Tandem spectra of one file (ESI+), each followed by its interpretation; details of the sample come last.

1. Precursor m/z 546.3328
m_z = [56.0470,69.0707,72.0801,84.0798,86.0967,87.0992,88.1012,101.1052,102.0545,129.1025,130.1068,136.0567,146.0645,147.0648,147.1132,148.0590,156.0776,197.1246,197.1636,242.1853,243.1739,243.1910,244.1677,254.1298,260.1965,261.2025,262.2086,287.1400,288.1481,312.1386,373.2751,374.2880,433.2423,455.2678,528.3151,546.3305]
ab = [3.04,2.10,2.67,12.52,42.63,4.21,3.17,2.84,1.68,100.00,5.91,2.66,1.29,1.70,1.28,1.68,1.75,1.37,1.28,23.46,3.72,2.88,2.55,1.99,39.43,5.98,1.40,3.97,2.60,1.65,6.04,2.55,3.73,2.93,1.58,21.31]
Fragments with one fitting formula: 129.1025 C6H13N2O+, 86.0967 C5H12N+, 84.0798 C5H10N+. Possible markers: 86.0967 (leucine or isoleucine immonium). Formula: undetermined. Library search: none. tR 641 s.

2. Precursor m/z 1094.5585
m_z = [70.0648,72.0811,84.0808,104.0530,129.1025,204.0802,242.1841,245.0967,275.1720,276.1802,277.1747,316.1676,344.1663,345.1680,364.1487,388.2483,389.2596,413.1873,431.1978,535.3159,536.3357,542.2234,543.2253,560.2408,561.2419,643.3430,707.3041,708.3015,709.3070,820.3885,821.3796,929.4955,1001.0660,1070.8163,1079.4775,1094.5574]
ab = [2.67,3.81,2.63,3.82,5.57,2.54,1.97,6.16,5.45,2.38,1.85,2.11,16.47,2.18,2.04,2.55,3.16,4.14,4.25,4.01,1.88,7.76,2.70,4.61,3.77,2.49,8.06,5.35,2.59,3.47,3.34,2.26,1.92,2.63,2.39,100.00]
Fragments with one fitting formula: 129.1025 C6H13N2O+, 84.0808 C5H10N+, 72.0811 C4H10N+, 70.0648 C4H8N+. Possible markers: 84.0808 (lysine or pipecolate immonium), 70.0648 (proline immonium). Formula: undetermined. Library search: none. tR 672 s.

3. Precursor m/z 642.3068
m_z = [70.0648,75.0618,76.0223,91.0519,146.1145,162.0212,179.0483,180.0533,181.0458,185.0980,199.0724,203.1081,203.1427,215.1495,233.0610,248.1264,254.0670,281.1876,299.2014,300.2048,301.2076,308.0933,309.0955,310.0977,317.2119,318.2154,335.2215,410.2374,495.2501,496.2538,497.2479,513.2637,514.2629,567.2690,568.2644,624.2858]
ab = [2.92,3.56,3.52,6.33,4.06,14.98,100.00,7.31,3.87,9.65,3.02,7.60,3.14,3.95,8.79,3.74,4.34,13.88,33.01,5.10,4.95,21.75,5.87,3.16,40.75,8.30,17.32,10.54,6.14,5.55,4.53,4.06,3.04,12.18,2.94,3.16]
annotation = ["","","","","","C5H8NO3S+","","","","","","","","","C4H13N2O9+","","","C12H29N2O3S+","","","","C15H18NO4S+","","","","","C20H31O4+","","","","","C25H41N2O7S+ (loss of C5H7NO3)","","C28H43N2O8S+ (loss of C2H5NO2)","",""]
C30H48N3O10S+; most likely C30H47N3O10S as [M+H]+. No structure assigned. Confidence 0.84. tR 725 s.
Structure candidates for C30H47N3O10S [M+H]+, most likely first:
prostaglandin A2-S-(R)-glutathione, CCCCCC(O)C=CC1C(SCC(NC(=O)CCC(N)C(=O)O)C(=O)NCC(=O)O)CC(=O)C1CC=CCCCC(=O)O, p=0.14
prostaglandin J2-S-(S)-glutathione, CCCCCC(O)C=CC1C(=O)CC(SCC(NC(=O)CCC(N)C(=O)O)C(=O)NCC(=O)O)C1CC=CCCCC(=O)O, p=0.10
CCCCCC(=O)CC(SCC(NC(=O)CCC(N)C(=O)O)C(=O)NCC(=O)O)C1C(=O)CCC1CC=CCCCC(=O)O (in silico), p=0.03
none of these, p=0.73

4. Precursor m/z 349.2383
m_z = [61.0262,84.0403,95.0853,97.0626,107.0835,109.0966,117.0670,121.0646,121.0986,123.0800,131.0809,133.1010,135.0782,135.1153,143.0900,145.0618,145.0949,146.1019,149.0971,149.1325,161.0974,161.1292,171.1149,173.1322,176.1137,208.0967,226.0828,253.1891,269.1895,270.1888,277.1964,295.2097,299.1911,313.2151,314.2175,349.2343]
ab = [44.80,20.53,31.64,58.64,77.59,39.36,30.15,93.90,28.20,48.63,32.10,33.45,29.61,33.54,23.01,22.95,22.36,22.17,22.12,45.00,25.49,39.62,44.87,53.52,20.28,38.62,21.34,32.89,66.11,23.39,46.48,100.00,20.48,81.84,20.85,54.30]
C21H33O4+; most likely C21H32O4 as [M+H]+. No structure assigned. Some main peaks are unassigned, so the spectrum may be mixed. tR 733 s.

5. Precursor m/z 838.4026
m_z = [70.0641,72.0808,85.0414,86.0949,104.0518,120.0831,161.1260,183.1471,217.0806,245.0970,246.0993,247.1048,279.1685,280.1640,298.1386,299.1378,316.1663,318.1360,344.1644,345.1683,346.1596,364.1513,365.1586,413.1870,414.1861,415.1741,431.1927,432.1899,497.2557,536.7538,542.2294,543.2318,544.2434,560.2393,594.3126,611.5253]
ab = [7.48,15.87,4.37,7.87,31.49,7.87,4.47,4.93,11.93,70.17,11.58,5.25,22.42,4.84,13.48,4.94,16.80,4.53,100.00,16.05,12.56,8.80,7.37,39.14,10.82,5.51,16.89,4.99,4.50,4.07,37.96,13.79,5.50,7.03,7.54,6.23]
annotation = ["C4H8N+","C4H10N+","","","C4H10NS+","C5H14NS+","","","C8H13N2O5+","C6H17N2O8+","","","","C14H22N3O3+","","","","","","","","","","","","","","","","","","","","","",""]
Best ion formula, uncertain: C38H60N7O12S+. Confidence 0.69. tR 746 s.

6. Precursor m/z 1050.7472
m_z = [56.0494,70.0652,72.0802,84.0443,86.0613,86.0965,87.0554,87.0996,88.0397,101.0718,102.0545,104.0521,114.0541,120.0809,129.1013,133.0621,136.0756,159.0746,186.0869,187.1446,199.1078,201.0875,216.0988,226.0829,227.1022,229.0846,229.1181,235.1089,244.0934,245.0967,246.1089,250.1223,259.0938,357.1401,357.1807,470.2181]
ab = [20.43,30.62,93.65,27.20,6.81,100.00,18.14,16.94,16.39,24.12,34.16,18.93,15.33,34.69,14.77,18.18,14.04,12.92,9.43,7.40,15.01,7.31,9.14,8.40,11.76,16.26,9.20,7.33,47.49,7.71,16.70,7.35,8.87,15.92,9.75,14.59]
Fragments with one fitting formula: 136.0756 C8H10NO+, 120.0809 C8H10N+, 114.0541 C5H8NO2+, 102.0545 C4H8NO2+, 88.0397 C3H6NO2+, 87.0554 C3H7N2O+, 86.0965 C5H12N+, 84.0443 C4H6NO+, 72.0802 C4H10N+, 70.0652 C4H8N+, 56.0494 C3H6N+. Possible markers: 120.0809 (phenylalanine immonium), 86.0965 (leucine or isoleucine immonium), 84.0443 (glutamate or glutamine fragment). Formula: undetermined. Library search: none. tR 751 s.

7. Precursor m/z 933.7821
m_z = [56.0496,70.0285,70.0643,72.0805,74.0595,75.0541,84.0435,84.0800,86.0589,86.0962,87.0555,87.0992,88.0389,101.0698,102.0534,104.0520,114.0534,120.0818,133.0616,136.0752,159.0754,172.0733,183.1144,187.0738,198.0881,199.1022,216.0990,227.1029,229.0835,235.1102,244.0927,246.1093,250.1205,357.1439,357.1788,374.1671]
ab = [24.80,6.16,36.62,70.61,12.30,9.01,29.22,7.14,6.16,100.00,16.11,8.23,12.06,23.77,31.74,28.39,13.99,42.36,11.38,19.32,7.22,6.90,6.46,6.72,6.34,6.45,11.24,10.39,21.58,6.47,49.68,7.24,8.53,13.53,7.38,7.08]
Fragments with one fitting formula: 159.0754 C6H11N2O3+, 101.0698 C4H9N2O+, 88.0389 C3H6NO2+, 87.0555 C3H7N2O+, 86.0962 C5H12N+, 86.0589 C4H8NO+, 84.0800 C5H10N+, 84.0435 C4H6NO+, 74.0595 C3H8NO+, 72.0805 C4H10N+, 70.0643 C4H8N+, 70.0285 C3H4NO+, 56.0496 C3H6N+. Possible markers: 86.0962 (leucine or isoleucine immonium), 84.0435 (glutamate or glutamine fragment), 70.0643 (proline immonium). Formula: undetermined. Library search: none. tR 752 s.

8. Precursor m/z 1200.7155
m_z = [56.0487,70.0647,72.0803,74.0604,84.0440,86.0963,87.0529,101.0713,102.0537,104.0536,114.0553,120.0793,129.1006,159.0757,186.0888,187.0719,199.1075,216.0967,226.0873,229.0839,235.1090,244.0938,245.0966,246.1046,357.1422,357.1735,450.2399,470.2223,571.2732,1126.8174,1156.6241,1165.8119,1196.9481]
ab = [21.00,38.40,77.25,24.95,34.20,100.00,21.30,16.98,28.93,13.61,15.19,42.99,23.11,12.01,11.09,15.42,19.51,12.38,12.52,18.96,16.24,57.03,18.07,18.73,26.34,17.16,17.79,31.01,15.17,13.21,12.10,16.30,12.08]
Fragments with one fitting formula: 159.0757 C6H11N2O3+, 114.0553 C5H8NO2+, 102.0537 C4H8NO2+, 101.0713 C4H9N2O+, 86.0963 C5H12N+, 84.0440 C4H6NO+, 74.0604 C3H8NO+, 72.0803 C4H10N+, 70.0647 C4H8N+, 56.0487 C3H6N+. Possible markers: 86.0963 (leucine or isoleucine immonium), 84.0440 (glutamate or glutamine fragment), 70.0647 (proline immonium). Formula: undetermined. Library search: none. tR 755 s.

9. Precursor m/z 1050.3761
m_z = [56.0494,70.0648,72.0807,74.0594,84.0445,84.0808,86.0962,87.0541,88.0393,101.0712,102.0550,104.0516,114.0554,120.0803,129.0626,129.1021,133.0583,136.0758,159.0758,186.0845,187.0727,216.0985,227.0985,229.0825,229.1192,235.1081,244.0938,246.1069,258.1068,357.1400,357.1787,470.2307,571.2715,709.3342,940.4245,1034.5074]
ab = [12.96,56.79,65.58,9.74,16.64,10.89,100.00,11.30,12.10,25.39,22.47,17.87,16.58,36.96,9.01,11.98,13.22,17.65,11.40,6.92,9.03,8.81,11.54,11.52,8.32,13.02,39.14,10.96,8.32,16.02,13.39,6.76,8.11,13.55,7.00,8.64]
Fragments with one fitting formula: 159.0758 C6H11N2O3+, 136.0758 C8H10NO+, 129.1021 C6H13N2O+, 120.0803 C8H10N+, 114.0554 C5H8NO2+, 102.0550 C4H8NO2+, 101.0712 C4H9N2O+, 88.0393 C3H6NO2+, 87.0541 C3H7N2O+, 86.0962 C5H12N+, 84.0808 C5H10N+, 84.0445 C4H6NO+, 74.0594 C3H8NO+, 72.0807 C4H10N+, 70.0648 C4H8N+, 56.0494 C3H6N+. Possible markers: 136.0758 (tyrosine immonium), 120.0803 (phenylalanine immonium), 86.0962 (leucine or isoleucine immonium). Formula: undetermined. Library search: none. tR 766 s.

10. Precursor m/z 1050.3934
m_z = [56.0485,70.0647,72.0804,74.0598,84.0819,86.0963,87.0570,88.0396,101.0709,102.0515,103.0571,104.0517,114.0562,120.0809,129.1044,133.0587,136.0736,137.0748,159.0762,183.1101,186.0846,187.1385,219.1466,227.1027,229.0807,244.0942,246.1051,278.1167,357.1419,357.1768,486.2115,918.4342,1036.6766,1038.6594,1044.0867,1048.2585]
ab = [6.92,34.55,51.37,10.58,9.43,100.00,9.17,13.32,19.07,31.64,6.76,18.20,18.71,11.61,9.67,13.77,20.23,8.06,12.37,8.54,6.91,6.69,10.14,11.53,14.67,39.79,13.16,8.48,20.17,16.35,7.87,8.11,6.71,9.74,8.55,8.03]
Fragments with one fitting formula: 159.0762 C6H11N2O3+, 120.0809 C8H10N+, 101.0709 C4H9N2O+, 88.0396 C3H6NO2+, 86.0963 C5H12N+, 74.0598 C3H8NO+, 72.0804 C4H10N+, 70.0647 C4H8N+, 56.0485 C3H6N+. Possible markers: 86.0963 (leucine or isoleucine immonium), 70.0647 (proline immonium). Formula: undetermined. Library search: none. tR 780 s.

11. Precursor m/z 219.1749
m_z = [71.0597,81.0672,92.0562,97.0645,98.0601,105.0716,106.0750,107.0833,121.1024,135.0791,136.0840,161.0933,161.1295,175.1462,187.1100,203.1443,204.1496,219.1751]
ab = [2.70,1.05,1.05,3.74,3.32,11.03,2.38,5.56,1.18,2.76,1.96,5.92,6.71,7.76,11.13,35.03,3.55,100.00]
Ion formula C15H23O+; adduct and structure open. tR 781 s.

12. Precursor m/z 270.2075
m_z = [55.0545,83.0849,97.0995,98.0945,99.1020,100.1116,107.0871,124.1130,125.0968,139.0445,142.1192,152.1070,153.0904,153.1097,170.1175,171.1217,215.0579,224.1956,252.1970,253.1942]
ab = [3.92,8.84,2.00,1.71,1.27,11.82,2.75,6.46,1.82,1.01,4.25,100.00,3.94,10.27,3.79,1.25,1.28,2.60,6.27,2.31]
Formula candidates: C15H28NO3+ (score 0.91, explains 49%). If right, neutral C15H27NO3, [M+H]+. Under C15H28NO3+: main product ions: 152.1070 C9H14NO+, 100.1116 C6H14N+, 83.0849 C6H11+. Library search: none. tR 795 s.

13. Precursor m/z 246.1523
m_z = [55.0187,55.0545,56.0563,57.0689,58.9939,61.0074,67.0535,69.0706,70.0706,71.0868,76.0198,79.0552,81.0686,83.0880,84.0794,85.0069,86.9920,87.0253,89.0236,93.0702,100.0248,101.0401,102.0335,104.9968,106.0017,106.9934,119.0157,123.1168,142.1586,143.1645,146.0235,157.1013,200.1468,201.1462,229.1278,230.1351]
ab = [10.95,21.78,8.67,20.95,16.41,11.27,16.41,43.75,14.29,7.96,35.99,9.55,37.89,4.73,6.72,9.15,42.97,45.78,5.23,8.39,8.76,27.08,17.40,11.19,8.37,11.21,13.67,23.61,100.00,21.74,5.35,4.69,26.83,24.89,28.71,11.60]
annotation = ["C3H3O+ (loss of C9H21NOS)","C4H7+ (loss of C8H17NO2S)","","C4H9+ (loss of C8H15NO2S)","C2H3S+ (loss of C10H21NO2)","","C5H7+ (loss of C7H17NO2S)","C5H9+ (loss of C7H15NO2S)","","","","","","","","","","C4H7S+ (loss of C8H17NO2)","","C7H9+ (loss of C5H15NO2S)","","","","","","","C4H7O2S+ (loss of C8H17N)","C9H15+ (loss of C3H9NO2S)","C9H20N+ (loss of C3H4O2S)","","","","C11H22NS+ (loss of CH2O2)","","",""]
Tentatively 2-octyl-1,3-thiazolidine-4-carboxylic acid, CCCCCCCCC1NC(C(=O)O)CS1 (C12H23NO2S, [M+H]+). Class: Carboxylic acids and derivatives. Confidence 0.50. tR 797 s.
Structure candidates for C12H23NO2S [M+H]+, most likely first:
2-octyl-1,3-thiazolidine-4-carboxylic acid, CCCCCCCCC1NC(C(=O)O)CS1, p=0.50
2-heptyl-2-methyl-1,3-thiazolidine-4-carboxylic acid, CCCCCCCC1(C)NC(C(=O)O)CS1, p=0.03
none of these, p=0.47

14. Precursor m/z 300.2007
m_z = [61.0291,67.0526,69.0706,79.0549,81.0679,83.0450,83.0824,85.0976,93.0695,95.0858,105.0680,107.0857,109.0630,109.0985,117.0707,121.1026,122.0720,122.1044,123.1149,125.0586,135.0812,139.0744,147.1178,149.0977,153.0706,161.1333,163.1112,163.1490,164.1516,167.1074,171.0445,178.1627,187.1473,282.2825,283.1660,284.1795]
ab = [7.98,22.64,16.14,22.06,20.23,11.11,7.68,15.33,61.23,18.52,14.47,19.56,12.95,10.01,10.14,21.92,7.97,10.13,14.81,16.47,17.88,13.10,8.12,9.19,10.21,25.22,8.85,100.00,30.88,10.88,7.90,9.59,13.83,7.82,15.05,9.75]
Best ion formula, uncertain: C12H30NO7+. This spectrum alone may not be enough to confirm it. tR 821 s.

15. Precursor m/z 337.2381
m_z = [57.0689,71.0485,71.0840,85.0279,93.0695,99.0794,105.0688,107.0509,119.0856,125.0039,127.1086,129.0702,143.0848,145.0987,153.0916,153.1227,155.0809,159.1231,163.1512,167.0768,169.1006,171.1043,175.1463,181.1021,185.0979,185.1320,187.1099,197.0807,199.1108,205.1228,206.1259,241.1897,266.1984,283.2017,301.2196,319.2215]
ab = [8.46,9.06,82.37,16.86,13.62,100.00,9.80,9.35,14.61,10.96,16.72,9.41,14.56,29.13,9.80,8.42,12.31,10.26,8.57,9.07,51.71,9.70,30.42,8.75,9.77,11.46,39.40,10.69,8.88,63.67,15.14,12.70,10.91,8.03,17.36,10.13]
Ion formula C20H33O4+; adduct and structure open. tR 825 s.

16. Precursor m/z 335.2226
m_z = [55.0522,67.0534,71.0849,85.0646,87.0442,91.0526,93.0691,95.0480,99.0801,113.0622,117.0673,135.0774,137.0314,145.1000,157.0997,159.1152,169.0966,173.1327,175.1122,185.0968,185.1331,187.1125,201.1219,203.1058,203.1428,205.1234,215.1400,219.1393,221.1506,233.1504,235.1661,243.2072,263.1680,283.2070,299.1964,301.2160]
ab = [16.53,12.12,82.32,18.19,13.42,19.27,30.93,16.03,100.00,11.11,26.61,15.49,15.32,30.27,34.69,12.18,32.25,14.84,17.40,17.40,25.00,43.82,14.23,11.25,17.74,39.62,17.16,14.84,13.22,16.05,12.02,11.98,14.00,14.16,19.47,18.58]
Ion formula C20H31O4+; adduct and structure open. tR 829 s.

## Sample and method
Sample origin: Homo sapiens
MS platform: 6545 Q-TOF LC/MS
Sample metadata: strain: A549; material: lung cancer cell lysate
Study: Metabolomics Workbench ST001610 - GNPS Control (DMSO 0.1%; v/v) and 10 uM DRB18 treated A549 lung cancer cells in vitro for 48 hours
Tags: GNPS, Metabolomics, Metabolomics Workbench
